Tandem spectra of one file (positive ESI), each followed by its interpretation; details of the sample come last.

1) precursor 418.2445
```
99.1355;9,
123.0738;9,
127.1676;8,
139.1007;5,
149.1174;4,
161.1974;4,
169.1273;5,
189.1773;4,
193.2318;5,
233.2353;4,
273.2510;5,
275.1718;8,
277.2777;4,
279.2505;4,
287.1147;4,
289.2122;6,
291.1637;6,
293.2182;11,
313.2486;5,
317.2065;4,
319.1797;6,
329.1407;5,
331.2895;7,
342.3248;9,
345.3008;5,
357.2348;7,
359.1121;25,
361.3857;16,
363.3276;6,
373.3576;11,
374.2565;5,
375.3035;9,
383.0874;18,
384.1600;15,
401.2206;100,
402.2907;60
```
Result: Best ion formula, uncertain: C20H36NO8+. This scan alone may not settle the call. Some main peaks are unassigned, so the spectrum may be mixed. Eluted at 4.4 min.

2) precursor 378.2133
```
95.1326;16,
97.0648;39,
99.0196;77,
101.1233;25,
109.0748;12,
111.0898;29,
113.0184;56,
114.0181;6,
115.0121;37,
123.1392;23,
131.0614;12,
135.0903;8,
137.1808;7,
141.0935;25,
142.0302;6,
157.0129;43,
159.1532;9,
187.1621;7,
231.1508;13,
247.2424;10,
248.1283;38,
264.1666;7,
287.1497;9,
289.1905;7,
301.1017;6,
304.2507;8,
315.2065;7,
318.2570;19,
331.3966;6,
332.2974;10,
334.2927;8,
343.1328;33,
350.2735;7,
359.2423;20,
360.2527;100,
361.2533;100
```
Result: Best ion formula, uncertain: C17H32NO8+. This scan alone may not settle the call. Some main peaks are unassigned, so the spectrum may be mixed. Eluted at 4.5 min.

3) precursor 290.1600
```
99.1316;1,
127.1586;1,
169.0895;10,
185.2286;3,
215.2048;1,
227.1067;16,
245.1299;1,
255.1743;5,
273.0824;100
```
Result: Ion formula C13H24NO6+; adduct and structure open. This scan alone may not settle the call. Some main peaks are unassigned, so the spectrum may be mixed. Eluted at 4.6 min.

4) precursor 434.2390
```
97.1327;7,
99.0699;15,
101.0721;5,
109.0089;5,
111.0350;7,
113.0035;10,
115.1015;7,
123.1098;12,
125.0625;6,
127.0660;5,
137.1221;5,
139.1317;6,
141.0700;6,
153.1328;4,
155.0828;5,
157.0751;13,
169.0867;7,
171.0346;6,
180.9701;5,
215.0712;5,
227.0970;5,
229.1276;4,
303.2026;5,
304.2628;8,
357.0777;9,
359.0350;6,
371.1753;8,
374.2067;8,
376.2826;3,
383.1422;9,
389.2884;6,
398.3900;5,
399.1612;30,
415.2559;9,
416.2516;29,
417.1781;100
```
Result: Best ion formula, uncertain: C20H36NO9+. This scan alone may not settle the call. Some main peaks are unassigned, so the spectrum may be mixed. Eluted at 4.6 min.

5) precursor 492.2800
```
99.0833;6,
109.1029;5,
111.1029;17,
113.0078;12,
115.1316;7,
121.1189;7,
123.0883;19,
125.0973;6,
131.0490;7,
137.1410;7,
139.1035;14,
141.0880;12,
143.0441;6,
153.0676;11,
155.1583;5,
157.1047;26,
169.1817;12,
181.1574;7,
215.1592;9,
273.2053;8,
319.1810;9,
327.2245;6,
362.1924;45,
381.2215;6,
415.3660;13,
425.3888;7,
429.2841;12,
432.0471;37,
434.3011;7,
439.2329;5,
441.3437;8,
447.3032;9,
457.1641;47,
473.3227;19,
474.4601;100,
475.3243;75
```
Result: Best ion formula, uncertain: C23H42NO10+. This scan alone may not settle the call. Some main peaks are unassigned, so the spectrum may be mixed. Eluted at 4.7 min.

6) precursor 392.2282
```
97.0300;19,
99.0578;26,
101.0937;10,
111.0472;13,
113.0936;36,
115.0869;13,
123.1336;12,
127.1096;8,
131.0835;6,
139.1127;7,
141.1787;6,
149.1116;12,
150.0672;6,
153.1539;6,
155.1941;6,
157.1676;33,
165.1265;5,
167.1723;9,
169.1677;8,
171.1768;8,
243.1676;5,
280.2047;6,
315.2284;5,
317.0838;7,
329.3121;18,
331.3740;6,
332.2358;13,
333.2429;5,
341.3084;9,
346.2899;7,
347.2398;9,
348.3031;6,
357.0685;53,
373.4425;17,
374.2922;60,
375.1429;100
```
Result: Best ion formula, uncertain: C18H34NO8+. This scan alone may not settle the call. Some main peaks are unassigned, so the spectrum may be mixed. Eluted at 4.7 min.

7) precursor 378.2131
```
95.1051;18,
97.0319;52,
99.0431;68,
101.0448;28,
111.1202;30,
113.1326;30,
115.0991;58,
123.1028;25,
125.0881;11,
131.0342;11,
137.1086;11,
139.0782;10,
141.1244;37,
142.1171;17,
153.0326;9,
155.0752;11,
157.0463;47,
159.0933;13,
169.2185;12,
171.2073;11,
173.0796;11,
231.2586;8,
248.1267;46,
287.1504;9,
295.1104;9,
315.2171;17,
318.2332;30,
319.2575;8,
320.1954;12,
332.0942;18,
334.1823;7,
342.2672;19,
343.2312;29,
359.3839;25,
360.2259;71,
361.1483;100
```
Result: Best ion formula, uncertain: C17H32NO8+. This scan alone may not settle the call. Some main peaks are unassigned, so the spectrum may be mixed. Eluted at 4.9 min.

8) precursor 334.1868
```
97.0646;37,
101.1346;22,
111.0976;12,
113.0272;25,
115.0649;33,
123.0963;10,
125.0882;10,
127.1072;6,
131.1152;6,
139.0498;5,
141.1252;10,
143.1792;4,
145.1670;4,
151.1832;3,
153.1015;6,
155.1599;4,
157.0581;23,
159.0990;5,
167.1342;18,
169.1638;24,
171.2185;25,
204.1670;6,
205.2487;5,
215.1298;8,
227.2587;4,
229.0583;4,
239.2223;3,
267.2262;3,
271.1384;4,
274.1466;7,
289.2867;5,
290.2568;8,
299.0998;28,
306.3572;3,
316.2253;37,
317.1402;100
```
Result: Ion formula C15H28NO7+; adduct and structure open. This scan alone may not settle the call. Some main peaks are unassigned, so the spectrum may be mixed. Eluted at 4.9 min.

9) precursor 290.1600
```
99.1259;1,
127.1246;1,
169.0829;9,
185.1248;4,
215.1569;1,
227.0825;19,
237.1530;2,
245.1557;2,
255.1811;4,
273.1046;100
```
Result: Ion formula C13H24NO6+; adduct and structure open. This scan alone may not settle the call. Some main peaks are unassigned, so the spectrum may be mixed. Eluted at 5.0 min.

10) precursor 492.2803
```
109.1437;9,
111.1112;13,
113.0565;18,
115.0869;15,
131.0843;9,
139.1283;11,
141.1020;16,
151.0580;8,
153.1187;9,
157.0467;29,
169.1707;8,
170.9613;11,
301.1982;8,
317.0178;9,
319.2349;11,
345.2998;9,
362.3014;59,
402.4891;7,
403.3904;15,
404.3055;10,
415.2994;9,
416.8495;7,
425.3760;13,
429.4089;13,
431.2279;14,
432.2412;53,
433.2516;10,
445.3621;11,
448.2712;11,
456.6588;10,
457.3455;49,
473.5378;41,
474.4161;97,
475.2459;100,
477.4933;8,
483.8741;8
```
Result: Best ion formula, uncertain: C23H42NO10+. This scan alone may not settle the call. Some main peaks are unassigned, so the spectrum may be mixed. Eluted at 5.1 min.

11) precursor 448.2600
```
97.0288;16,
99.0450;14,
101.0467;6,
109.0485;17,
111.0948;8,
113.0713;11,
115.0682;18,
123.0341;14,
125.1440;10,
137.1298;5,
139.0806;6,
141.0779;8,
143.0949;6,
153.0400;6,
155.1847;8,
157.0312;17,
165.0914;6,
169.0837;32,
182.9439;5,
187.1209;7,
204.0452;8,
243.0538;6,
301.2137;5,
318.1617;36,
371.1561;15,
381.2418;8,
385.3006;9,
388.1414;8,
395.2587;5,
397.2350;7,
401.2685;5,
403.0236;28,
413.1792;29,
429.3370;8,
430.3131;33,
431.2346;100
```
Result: Precursor loses NH3 to 431.2346. Low-mass fragments fit 165.0914 C10H13O2+, 113.0713 C5H9N2O+, 97.0288 C5H5O2+. Formula: undetermined. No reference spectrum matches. Eluted at 5.2 min.

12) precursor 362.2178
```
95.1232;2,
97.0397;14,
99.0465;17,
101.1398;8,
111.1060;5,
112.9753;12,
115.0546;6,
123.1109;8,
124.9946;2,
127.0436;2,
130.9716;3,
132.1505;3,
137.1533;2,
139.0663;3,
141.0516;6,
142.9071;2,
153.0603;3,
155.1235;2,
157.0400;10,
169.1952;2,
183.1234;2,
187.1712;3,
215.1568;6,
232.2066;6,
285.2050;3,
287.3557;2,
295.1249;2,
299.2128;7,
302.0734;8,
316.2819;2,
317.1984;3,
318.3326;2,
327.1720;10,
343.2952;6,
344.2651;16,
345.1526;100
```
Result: Ion formula C17H32NO7+; adduct and structure open. This scan alone may not settle the call. Some main peaks are unassigned, so the spectrum may be mixed. Eluted at 5.3 min.

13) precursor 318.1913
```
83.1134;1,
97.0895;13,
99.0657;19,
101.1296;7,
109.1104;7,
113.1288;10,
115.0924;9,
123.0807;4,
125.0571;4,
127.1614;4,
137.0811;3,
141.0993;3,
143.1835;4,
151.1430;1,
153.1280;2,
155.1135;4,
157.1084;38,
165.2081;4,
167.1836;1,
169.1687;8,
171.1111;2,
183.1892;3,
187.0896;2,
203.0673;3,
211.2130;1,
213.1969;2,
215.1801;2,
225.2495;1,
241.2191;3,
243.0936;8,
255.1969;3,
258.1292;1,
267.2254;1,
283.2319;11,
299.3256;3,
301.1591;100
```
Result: Ion formula C15H28NO6+; adduct and structure open. This scan alone may not settle the call. Some main peaks are unassigned, so the spectrum may be mixed. Eluted at 5.3 min.

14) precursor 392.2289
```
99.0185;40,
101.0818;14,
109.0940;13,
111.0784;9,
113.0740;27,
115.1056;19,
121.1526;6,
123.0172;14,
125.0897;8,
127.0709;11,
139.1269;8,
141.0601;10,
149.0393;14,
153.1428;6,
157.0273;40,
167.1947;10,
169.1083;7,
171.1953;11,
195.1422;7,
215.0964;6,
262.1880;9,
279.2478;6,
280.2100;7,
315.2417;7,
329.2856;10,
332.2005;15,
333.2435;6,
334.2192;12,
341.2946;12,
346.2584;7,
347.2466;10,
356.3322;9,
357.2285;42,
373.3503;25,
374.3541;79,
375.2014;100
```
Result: Precursor loses NH3 to 375.2014. Low-mass fragments fit 169.1083 C7H13N4O+, 99.0185 C3H3N2O2+. Formula: undetermined. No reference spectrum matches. Eluted at 5.5 min.

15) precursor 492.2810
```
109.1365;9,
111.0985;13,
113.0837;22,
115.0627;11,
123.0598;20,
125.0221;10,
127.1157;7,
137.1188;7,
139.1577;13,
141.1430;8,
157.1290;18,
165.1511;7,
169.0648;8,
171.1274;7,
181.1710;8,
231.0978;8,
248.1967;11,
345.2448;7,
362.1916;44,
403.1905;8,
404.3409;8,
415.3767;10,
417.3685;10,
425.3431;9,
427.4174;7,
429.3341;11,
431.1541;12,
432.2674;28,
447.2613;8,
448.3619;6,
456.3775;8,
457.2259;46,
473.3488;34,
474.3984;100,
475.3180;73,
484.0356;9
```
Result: Ion formula C23H42NO10+; adduct and structure open. This scan alone may not settle the call. Some main peaks are unassigned, so the spectrum may be mixed. Eluted at 5.6 min.

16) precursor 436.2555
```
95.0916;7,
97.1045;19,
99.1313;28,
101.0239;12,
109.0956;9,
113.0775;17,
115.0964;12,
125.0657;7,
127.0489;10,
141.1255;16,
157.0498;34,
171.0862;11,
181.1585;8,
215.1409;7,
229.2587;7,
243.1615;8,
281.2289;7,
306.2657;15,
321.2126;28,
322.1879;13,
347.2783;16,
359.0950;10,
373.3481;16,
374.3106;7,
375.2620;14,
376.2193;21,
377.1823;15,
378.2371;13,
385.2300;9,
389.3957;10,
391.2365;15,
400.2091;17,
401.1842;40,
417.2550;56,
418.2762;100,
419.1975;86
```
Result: Precursor loses C3H9N to 377.1823. Low-mass fragments fit 157.0498 C7H9O4+, 101.0239 C4H5O3+. Formula: undetermined. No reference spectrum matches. Eluted at 5.6 min.

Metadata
MS platform: LTQ Velos ETD
Method: LC-MS/MS lipidomics positive mode
Run type: blank
Data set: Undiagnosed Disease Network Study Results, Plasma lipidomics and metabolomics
